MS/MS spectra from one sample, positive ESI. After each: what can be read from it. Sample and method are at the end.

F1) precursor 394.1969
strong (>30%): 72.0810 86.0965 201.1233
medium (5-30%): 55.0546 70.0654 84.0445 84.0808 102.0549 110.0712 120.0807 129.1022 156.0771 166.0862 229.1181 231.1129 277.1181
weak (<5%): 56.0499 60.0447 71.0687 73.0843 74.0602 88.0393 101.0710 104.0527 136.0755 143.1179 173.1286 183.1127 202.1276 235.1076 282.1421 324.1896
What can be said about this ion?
[M+H]+ of C19H27N3O6; a weak lead is Val-Glu-Phe, CC(C)C(N)C(=O)NC(CCC(=O)O)C(=O)NC(Cc1ccccc1)C(=O)O or something close to it. It comes off at 2.5 min.
Fragment ions: 277.1181: C14H17N2O4+; 231.1129: C13H15N2O2+; 229.1181: C10H17N2O4+; 201.1233: C9H17N2O3+; 183.1127: C9H15N2O2+; 166.0862: C9H12NO2+; 156.0771: C6H10N3O2+; 120.0807: C8H10N+; 110.0712: C5H8N3+; 102.0549: C4H8NO2+; 86.0965: C5H12N+; 84.0808: C5H10N+; 84.0445: C4H6NO+; 72.0810: C4H10N+; 70.0654: C4H8N+; 55.0546: C4H7+
Ranked candidates for C19H27N3O6 [M+H]+: Val-Glu-Phe, CC(C)C(N)C(=O)NC(CCC(=O)O)C(=O)NC(Cc1ccccc1)C(=O)O 0.70; something else 0.30

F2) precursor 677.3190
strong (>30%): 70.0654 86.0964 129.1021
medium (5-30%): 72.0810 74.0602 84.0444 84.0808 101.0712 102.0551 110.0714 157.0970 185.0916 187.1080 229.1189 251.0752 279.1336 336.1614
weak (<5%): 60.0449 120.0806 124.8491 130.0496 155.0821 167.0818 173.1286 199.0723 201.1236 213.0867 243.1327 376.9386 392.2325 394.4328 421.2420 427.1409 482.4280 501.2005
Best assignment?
Tentative composition C28H46N8NaO10+. Another ion of the same compound would help confirm this. It comes off at 2.5 min.
Fragment ions: 392.2325: C24H30N3O2+; 201.1236: C9H17N2O3+; 187.1080: C8H15N2O3+; 185.0916: C8H13N2O3+; 157.0970: C7H13N2O2+; 155.0821: C7H11N2O2+; 120.0806: C8H10N+; 110.0714: C5H8N3+; 102.0551: C4H8NO2+; 101.0712: C4H9N2O+; 86.0964: C5H12N+; 84.0808: C5H10N+; 84.0444: C4H6NO+; 74.0602: C3H8NO+; 72.0810: C4H10N+; 70.0654: C4H8N+; 60.0449: C2H6NO+

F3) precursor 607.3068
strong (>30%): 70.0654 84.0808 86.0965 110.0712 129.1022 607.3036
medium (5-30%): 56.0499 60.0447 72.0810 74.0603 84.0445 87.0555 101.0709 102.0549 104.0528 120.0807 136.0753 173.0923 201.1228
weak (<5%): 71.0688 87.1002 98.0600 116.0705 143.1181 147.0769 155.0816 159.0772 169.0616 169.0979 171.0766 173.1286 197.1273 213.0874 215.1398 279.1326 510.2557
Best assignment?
Likely formula C28H42N6O9 ([M+H]+, ion C28H43N6O9+). This scan alone may not settle the call. It comes off at 2.5 min.
Fragment ions: 607.3036: C28H43N6O9+ (precursor); 510.2557: C23H36N5O8+ loss of C5H7NO; 201.1228: C9H17N2O3+; 173.0923: C7H13N2O3+; 155.0816: C7H11N2O2+; 147.0769: C5H11N2O3+; 136.0753: C8H10NO+; 120.0807: C8H10N+; 116.0705: C5H10NO2+; 110.0712: C5H8N3+; 102.0549: C4H8NO2+; 101.0709: C4H9N2O+; 87.0555: C3H7N2O+; 86.0965: C5H12N+; 84.0808: C5H10N+; 84.0445: C4H6NO+; 74.0603: C3H8NO+; 72.0810: C4H10N+; 70.0654: C4H8N+; 60.0447: C2H6NO+; 56.0499: C3H6N+

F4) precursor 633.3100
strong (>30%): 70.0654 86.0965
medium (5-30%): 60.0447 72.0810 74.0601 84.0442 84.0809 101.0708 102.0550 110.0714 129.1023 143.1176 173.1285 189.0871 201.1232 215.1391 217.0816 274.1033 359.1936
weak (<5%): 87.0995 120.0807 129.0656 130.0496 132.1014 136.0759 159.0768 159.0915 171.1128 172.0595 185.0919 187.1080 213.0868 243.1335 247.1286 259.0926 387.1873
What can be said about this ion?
Small ions: 173.1285 C8H17N2O2+, 143.1176 C7H15N2O+, 110.0714 C5H8N3+, 102.0550 C4H8NO2+, 101.0708 C4H9N2O+, 86.0965 C5H12N+, 84.0809 C5H10N+, 84.0442 C4H6NO+, 74.0601 C3H8NO+, 72.0810 C4H10N+, 70.0654 C4H8N+, 60.0447 C2H6NO+. It comes off at 2.5 min.

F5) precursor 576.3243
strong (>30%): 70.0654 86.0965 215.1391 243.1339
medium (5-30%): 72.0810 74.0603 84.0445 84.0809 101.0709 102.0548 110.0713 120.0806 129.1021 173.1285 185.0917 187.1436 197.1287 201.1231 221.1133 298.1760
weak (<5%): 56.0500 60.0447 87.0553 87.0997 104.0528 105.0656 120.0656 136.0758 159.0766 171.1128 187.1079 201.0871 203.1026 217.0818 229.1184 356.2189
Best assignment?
Small ions: 173.1285 C8H17N2O2+, 120.0806 C8H10N+, 110.0713 C5H8N3+, 102.0548 C4H8NO2+, 101.0709 C4H9N2O+, 86.0965 C5H12N+, 84.0809 C5H10N+, 84.0445 C4H6NO+, 74.0603 C3H8NO+, 72.0810 C4H10N+, 70.0654 C4H8N+. Formula candidates: C25H46N5O10+ (100% of fragment height). It comes off at 2.5 min.

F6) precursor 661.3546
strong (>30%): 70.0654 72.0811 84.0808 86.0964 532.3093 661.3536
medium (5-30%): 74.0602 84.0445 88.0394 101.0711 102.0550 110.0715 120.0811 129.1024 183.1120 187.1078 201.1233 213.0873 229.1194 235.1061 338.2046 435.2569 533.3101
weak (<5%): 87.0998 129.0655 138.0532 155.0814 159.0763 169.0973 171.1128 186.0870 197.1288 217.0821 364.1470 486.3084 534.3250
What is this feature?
Tentative composition C30H50N6NaO9+. It comes off at 2.5 min.
Fragment ions: 661.3536: C30H50N6NaO9+ (precursor); 534.3250: C25H45N5NaO6+; 532.3093: C25H43N5NaO6+; 217.0821: C8H13N2O5+; 201.1233: C9H17N2O3+; 197.1288: C10H17N2O2+; 187.1078: C8H15N2O3+; 183.1120: C9H15N2O2+; 171.1128: C8H15N2O2+; 169.0973: C8H13N2O2+; 159.0763: C6H11N2O3+; 138.0532: C5H9NNaO2+; 129.0655: C5H9N2O2+; 120.0811: C8H10N+; 110.0715: C5H8N3+; 102.0550: C4H8NO2+; 101.0711: C4H9N2O+; 88.0394: C3H6NO2+; 86.0964: C5H12N+; 84.0808: C5H10N+; 84.0445: C4H6NO+; 74.0602: C3H8NO+; 72.0811: C4H10N+; 70.0654: C4H8N+

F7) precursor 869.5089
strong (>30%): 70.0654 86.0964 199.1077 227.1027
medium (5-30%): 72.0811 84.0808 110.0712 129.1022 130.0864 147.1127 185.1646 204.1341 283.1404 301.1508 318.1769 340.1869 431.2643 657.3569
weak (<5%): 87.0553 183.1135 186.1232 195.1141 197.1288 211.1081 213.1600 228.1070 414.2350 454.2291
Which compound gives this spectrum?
Likely formula C39H68N10O12 ([M+H]+, ion C39H69N10O12+). It comes off at 2.5 min.
Fragment ions: 318.1769: C12H24N5O5+; 227.1027: C10H15N2O4+; 204.1341: C8H18N3O3+; 199.1077: C9H15N2O3+; 185.1646: C10H21N2O+; 147.1127: C6H15N2O2+; 130.0864: C6H12NO2+; 110.0712: C5H8N3+; 86.0964: C5H12N+; 84.0808: C5H10N+; 72.0811: C4H10N+; 70.0654: C4H8N+

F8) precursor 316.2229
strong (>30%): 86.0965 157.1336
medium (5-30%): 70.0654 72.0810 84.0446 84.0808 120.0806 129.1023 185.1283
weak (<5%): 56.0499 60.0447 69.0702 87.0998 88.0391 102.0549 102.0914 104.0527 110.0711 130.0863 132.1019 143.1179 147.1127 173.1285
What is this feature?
[M+H]+ of C15H29N3O4; a weak lead is Ala-Leu-Ile, CCC(C)C(NC(=O)C(CC(C)C)NC(=O)C(C)N)C(=O)O or something close to it. It comes off at 2.5 min.
Fragment ions: 185.1283: C9H17N2O2+; 157.1336: C8H17N2O+; 120.0806: C8H10N+; 110.0711: C5H8N3+; 86.0965: C5H12N+; 84.0808: C5H10N+; 84.0446: C4H6NO+; 72.0810: C4H10N+; 70.0654: C4H8N+; 56.0499: C3H6N+

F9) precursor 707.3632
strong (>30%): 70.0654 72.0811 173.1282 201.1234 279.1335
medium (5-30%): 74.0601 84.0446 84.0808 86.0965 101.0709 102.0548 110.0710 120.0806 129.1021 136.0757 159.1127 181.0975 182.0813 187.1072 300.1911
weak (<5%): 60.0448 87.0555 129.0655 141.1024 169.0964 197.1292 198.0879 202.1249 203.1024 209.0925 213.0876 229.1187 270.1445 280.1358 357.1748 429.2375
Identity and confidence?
Small ions: 173.1282 C8H17N2O2+, 159.1127 C7H15N2O2+, 136.0757 C8H10NO+, 120.0806 C8H10N+, 110.0710 C5H8N3+, 102.0548 C4H8NO2+, 101.0709 C4H9N2O+, 86.0965 C5H12N+, 84.0808 C5H10N+, 84.0446 C4H6NO+, 74.0601 C3H8NO+, 72.0811 C4H10N+, 70.0654 C4H8N+. It comes off at 2.5 min.

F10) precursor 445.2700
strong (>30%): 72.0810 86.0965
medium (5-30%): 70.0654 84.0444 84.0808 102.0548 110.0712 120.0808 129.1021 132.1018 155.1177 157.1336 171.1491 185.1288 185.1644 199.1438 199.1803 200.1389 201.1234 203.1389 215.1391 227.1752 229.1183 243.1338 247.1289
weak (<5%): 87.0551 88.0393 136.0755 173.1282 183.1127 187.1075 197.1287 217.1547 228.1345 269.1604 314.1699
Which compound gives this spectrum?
Tentative composition C25H37N2O5+. May be an in-source fragment. It comes off at 2.5 min.
Fragment ions: 247.1289: C10H19N2O5+; 243.1338: C11H19N2O4+; 229.1183: C10H17N2O4+; 227.1752: C12H23N2O2+; 215.1391: C10H19N2O3+; 203.1389: C9H19N2O3+; 201.1234: C9H17N2O3+; 199.1803: C11H23N2O+; 199.1438: C10H19N2O2+; 197.1287: C10H17N2O2+; 187.1075: C8H15N2O3+; 185.1644: C10H21N2O+; 185.1288: C9H17N2O2+; 173.1282: C8H17N2O2+; 171.1491: C9H19N2O+; 157.1336: C8H17N2O+; 155.1177: C8H15N2O+; 136.0755: C8H10NO+; 132.1018: C6H14NO2+; 120.0808: C8H10N+; 102.0548: C4H8NO2+; 88.0393: C3H6NO2+; 87.0551: C3H7N2O+; 86.0965: C5H12N+; 84.0808: C5H10N+; 84.0444: C4H6NO+; 72.0810: C4H10N+; 70.0654: C4H8N+

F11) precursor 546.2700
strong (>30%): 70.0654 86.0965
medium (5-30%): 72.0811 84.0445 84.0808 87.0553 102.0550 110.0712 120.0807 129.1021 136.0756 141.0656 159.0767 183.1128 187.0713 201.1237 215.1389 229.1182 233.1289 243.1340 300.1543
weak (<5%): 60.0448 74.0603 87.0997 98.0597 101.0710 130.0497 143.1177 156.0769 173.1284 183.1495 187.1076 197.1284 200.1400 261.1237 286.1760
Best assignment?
Tentative composition C26H44NO9S+. This spectrum alone may not be enough to confirm it. It comes off at 2.5 min.
Fragment ions: 136.0756: C8H10NO+; 130.0497: C5H8NO3+; 120.0807: C8H10N+; 102.0550: C4H8NO2+; 98.0597: C5H8NO+; 86.0965: C5H12N+; 84.0808: C5H10N+; 84.0445: C4H6NO+; 74.0603: C3H8NO+; 72.0811: C4H10N+; 70.0654: C4H8N+; 60.0448: C2H6NO+
Ranked candidates for C26H43NO9S [M+H]+: CC(CCC(=O)NCC(=O)O)C1CCC2C3C(O)CC4CC(OS(=O)(=O)O)CCC4(C)C3CC(O)C12C 0.11; CC(CCC(=O)NCC(=O)O)C1CCC2C3C(OS(=O)(=O)O)CC4CC(O)CCC4(C)C3CC(O)C12C 0.03; something else 0.86

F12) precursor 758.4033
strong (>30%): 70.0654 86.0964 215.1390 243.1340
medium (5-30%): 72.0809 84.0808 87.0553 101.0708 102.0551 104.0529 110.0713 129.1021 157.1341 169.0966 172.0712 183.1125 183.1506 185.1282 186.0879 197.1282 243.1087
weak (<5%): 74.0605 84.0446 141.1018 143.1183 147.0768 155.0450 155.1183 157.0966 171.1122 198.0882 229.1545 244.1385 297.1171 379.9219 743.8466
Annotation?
Likely formula C32H55N9O12 ([M+H]+, ion C32H56N9O12+). It comes off at 2.6 min.
Fragment ions: 243.1340: C11H19N2O4+; 243.1087: C9H15N4O4+; 229.1545: C11H21N2O3+; 215.1390: C10H19N2O3+; 197.1282: C10H17N2O2+; 186.0879: C7H12N3O3+; 185.1282: C9H17N2O2+; 183.1125: C9H15N2O2+; 172.0712: C6H10N3O3+; 171.1122: C8H15N2O2+; 169.0966: C8H13N2O2+; 157.1341: C8H17N2O+; 157.0966: C7H13N2O2+; 147.0768: C5H11N2O3+; 143.1183: C7H15N2O+; 110.0713: C5H8N3+; 102.0551: C4H8NO2+; 101.0708: C4H9N2O+; 87.0553: C3H7N2O+; 86.0964: C5H12N+; 84.0808: C5H10N+; 84.0446: C4H6NO+; 74.0605: C3H8NO+; 72.0809: C4H10N+; 70.0654: C4H8N+

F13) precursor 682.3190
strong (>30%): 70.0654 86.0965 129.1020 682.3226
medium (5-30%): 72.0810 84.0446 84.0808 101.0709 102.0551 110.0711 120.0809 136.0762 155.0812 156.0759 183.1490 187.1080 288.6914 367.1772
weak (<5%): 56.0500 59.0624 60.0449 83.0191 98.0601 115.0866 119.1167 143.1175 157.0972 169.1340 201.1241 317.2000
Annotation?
Tentative composition C33H44N7O9+. Another ion of the same compound would help confirm this. It comes off at 2.6 min.
Fragment ions: 682.3226: C33H44N7O9+ (precursor); 367.1772: C20H23N4O3+; 317.2000: C22H25N2+; 201.1241: C9H17N2O3+; 187.1080: C8H15N2O3+; 183.1490: C10H19N2O+; 169.1340: C9H17N2O+; 156.0759: C6H10N3O2+; 155.0812: C7H11N2O2+; 136.0762: C8H10NO+; 120.0809: C8H10N+; 110.0711: C5H8N3+; 102.0551: C4H8NO2+; 101.0709: C4H9N2O+; 98.0601: C5H8NO+; 86.0965: C5H12N+; 84.0808: C5H10N+; 84.0446: C4H6NO+; 72.0810: C4H10N+; 70.0654: C4H8N+; 56.0500: C3H6N+

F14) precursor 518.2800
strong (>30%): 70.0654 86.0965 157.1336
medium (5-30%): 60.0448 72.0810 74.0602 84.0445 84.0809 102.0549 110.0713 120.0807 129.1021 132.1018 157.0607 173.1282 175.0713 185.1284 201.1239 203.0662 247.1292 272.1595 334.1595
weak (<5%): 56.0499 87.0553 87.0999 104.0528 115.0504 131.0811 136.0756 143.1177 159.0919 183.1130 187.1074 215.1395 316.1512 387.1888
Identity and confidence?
Likely formula C22H39N5O9 ([M+H]+, ion C22H40N5O9+). It comes off at 2.6 min.
Fragment ions: 334.1595: C13H24N3O7+; 272.1595: C12H22N3O4+; 247.1292: C10H19N2O5+; 203.0662: C7H11N2O5+; 201.1239: C9H17N2O3+; 185.1284: C9H17N2O2+; 175.0713: C6H11N2O4+; 173.1282: C8H17N2O2+; 157.1336: C8H17N2O+; 157.0607: C6H9N2O3+; 143.1177: C7H15N2O+; 132.1018: C6H14NO2+; 131.0811: C5H11N2O2+; 120.0807: C8H10N+; 115.0504: C4H7N2O2+; 110.0713: C5H8N3+; 102.0549: C4H8NO2+; 86.0965: C5H12N+; 84.0809: C5H10N+; 84.0445: C4H6NO+; 74.0602: C3H8NO+; 72.0810: C4H10N+; 70.0654: C4H8N+; 60.0448: C2H6NO+

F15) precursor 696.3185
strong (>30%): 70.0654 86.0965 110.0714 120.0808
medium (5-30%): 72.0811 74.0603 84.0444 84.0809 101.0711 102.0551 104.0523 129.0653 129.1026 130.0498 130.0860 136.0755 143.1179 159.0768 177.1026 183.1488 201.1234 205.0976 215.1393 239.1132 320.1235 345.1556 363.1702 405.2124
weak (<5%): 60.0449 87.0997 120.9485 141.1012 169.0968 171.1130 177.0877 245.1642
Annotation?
Small ions: 159.0768 C6H11N2O3+, 143.1179 C7H15N2O+, 136.0755 C8H10NO+, 130.0860 C6H12NO2+, 130.0498 C5H8NO3+, 129.0653 C5H9N2O2+, 120.0808 C8H10N+, 110.0714 C5H8N3+, 102.0551 C4H8NO2+, 101.0711 C4H9N2O+, 86.0965 C5H12N+, 84.0809 C5H10N+, 84.0444 C4H6NO+, 74.0603 C3H8NO+, 72.0811 C4H10N+, 70.0654 C4H8N+. Formula candidates: C29H50N3O16+ (100% of fragment height). It comes off at 2.6 min.

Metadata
Organism: Mus musculus
Instrument: Q Exactive
Study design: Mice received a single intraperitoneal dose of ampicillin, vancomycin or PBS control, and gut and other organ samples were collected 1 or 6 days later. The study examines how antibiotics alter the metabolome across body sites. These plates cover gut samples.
Sample: material: duodenum; method: reverse phase C18, positive ESI, Q Exactive; extract: methanol-water (1:1)
Project: ABX 3D Mouse Plates 1-16
